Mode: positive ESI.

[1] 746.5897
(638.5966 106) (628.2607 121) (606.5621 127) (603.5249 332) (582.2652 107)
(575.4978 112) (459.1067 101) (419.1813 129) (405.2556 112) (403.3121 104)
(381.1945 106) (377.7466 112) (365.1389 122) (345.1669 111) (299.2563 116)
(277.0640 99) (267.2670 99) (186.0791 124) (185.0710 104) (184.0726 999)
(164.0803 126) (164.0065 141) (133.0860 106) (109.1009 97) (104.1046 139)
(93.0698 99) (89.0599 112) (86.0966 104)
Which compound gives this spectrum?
By mass alone: 109.1009 C8H13+, 93.0698 C7H9+, 89.0599 C4H9O2+, 86.0966 C5H12N+. No confident formula. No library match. RT = 7.3 min

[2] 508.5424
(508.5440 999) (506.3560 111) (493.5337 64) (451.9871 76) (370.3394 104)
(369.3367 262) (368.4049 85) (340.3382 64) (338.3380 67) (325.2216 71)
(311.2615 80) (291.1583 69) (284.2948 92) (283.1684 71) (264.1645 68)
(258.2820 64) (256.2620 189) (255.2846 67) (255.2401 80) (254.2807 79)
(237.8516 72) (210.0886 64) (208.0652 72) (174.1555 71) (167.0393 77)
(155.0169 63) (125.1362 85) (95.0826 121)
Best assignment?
Tentative composition C34H70NO+. This scan alone may not settle the call. RT = 8.1 min

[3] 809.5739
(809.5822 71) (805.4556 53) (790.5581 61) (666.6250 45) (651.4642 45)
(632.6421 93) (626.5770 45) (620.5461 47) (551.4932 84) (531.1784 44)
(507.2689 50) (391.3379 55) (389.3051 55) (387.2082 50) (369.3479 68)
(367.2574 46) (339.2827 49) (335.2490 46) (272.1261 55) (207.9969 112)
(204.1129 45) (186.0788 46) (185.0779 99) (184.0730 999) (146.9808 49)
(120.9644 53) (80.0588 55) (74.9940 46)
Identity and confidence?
Tentative composition C42H83NO11P+. What was isolated is the M+1 isotope of that ion. Estimated probability 0.67. RT = 7.9 min

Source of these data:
Source given for the study: Pseudomonas aeruginosa group
Acquired on: maXis
Material: sputum culture in artificial CF medium
Setting: pH 5
Title: WinCF pH Experiments
MassIVE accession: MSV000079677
